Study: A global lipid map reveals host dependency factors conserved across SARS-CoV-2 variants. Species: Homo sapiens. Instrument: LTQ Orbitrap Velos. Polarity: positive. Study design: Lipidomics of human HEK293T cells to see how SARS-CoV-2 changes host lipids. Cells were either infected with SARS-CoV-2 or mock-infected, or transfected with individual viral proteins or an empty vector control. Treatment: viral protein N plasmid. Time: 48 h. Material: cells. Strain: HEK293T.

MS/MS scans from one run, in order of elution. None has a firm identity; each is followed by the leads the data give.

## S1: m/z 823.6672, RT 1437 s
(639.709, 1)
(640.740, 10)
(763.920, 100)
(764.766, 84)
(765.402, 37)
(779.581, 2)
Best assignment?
Ion formula C46H93N2NaO6P+; adduct and structure open. A better scan would help confirm this. Much of the strong signal is not assigned to this ion.

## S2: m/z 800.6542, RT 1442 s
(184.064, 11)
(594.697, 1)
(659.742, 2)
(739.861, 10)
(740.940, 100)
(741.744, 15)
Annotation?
Ion formula C46H91NO7P+; adduct and structure open. A better scan would help confirm this. Much of the strong signal is not assigned to this ion.

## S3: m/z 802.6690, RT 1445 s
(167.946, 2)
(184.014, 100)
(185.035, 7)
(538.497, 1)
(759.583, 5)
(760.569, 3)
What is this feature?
Ion formula C46H93NO7P+; adduct and structure open. Class: Glycerophospholipids. A better scan would help confirm this. Estimated probability 0.95.

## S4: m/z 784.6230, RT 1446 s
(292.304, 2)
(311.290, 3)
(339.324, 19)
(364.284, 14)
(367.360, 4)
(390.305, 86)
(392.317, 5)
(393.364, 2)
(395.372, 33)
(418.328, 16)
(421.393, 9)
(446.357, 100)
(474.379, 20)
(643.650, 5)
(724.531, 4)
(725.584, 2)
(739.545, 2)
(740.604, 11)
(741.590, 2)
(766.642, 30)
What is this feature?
Best ion formula, uncertain: C45H87NO7P+. A better scan would help confirm this.

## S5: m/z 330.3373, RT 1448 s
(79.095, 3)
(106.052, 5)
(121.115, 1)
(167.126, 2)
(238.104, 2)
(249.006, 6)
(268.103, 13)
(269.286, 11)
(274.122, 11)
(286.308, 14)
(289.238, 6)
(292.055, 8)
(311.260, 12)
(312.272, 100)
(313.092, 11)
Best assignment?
Best ion formula, uncertain: C20H44NO2+. Much of the strong signal is not assigned to this ion.

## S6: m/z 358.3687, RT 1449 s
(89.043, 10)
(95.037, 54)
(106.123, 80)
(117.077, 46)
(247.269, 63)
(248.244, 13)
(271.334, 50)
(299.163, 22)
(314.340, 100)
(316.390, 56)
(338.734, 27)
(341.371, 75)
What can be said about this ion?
Ion formula C22H48NO2+; adduct and structure open. Much of the strong signal is not assigned to this ion.

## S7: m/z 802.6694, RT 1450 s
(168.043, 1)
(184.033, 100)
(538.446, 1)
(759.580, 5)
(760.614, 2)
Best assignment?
Best ion formula, uncertain: C46H93NO7P+. A better scan would help confirm this. Much of the strong signal is not assigned to this ion.

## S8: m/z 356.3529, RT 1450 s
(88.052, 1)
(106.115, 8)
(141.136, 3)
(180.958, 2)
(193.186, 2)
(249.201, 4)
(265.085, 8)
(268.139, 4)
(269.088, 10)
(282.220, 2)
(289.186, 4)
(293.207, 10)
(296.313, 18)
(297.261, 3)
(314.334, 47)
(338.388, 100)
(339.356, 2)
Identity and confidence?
Best ion formula, uncertain: C22H46NO2+. Much of the strong signal is not assigned to this ion.

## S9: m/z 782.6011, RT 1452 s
(97.101, 2)
(120.966, 22)
(145.998, 7) (C2H6NNaO3P+)
(146.982, 3)
(164.009, 71) (C2H8NNaO4P+)
(165.013, 2)
(250.253, 8) (C17H32N+)
(251.257, 5)
(252.270, 3)
(253.272, 2)
(264.269, 32) (C18H34N+)
(265.273, 24)
(266.276, 3)
(279.267, 2)
(282.279, 3)
(283.283, 2)
(386.243, 2)
(387.248, 2)
(414.276, 2)
(415.279, 2)
(498.305, 2)
(599.502, 3)
(601.612, 3)
(602.618, 2)
(603.629, 2)
(618.591, 7)
(619.603, 47) (C41H79O3+ (loss of C2H7NNaO4P))
(620.624, 2)
(640.572, 6)
(641.584, 14) (C41H78NaO3+ (loss of C2H8NO4P))
(659.594, 4) (C41H80NaO4+ (loss of C2H6NO3P))
(723.494, 2)
(737.547, 2)
(738.550, 33)
(739.561, 100) (C41H81NaO7P+ (loss of C2H5N))
(782.602, 42) (C43H86NNaO7P+ (precursor))
Annotation?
Tentatively the lipid PE O-38:1 (C43H86NO7P, [M+Na]+). Estimated probability 0.88.

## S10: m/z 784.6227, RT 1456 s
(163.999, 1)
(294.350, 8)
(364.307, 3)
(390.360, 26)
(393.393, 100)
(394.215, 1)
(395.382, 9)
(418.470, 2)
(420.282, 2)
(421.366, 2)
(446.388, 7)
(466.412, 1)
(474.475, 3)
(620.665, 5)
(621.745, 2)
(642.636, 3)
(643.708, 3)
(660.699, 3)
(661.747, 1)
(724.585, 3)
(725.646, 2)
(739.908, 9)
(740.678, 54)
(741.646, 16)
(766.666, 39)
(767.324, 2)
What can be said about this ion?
Best ion formula, uncertain: C45H87NO7P+. Much of the strong signal is not assigned to this ion.

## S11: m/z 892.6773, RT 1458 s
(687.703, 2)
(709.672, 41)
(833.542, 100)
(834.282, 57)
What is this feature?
Ion formula C50H96NNaO8P+; adduct and structure open. A better scan would help confirm this. Much of the strong signal is not assigned to this ion.

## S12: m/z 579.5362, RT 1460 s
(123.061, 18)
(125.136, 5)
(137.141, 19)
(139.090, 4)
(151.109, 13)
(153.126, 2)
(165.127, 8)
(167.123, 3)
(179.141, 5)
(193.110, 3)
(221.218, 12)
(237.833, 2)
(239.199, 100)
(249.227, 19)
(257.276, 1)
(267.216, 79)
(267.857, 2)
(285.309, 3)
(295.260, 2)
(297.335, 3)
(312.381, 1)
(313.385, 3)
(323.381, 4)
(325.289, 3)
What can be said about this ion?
Ion formula C37H71O4+; adduct and structure open. A better scan would help confirm this.

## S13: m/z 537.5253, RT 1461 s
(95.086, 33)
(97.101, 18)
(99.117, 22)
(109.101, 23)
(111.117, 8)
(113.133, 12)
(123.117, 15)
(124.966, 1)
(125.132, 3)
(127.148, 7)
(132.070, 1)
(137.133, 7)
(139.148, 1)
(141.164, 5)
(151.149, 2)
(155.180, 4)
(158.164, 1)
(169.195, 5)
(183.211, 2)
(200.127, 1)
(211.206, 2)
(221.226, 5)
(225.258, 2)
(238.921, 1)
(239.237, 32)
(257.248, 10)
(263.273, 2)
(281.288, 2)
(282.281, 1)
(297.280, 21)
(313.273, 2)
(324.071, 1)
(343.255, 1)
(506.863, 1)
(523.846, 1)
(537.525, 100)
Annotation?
Tentative formulas, best first: C35H69O3+ 0.89. If right, neutral C35H68O3, [M+H]+. Assuming C35H69O3+: fragment formulas: 297.280 C19H37O2+, 263.273 C19H35+, 257.248 C16H33O2+, 239.237 C16H31O+, 225.258 C16H33+, 221.226 C16H29+, 211.206 C14H27O+, 183.211 C13H27+, 169.195 C12H25+, 155.180 C11H23+, 151.149 C11H19+, 141.164 C10H21+, 137.133 C10H17+, 127.148 C9H19+, 125.132 C9H17+, 123.117 C9H15+, 113.133 C8H17+, 111.117 C8H15+, 109.101 C8H13+, 99.117 C7H15+, 97.101 C7H13+, 95.086 C7H11+. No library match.

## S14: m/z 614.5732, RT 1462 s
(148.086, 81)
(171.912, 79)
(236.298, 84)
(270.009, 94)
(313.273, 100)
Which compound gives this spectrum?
Best ion formula, uncertain: C37H76NO5+.

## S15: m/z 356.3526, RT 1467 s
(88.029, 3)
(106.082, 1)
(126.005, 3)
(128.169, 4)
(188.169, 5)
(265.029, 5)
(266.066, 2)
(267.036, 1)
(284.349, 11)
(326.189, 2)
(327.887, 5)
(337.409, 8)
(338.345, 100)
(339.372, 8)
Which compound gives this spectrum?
Best ion formula, uncertain: C22H46NO2+.

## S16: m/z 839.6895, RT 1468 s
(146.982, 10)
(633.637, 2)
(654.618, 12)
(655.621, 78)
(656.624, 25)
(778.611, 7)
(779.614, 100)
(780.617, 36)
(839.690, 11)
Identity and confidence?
Best ion formula, uncertain: C47H95N2NaO6P+. The selected precursor is its M+2 isotope peak.
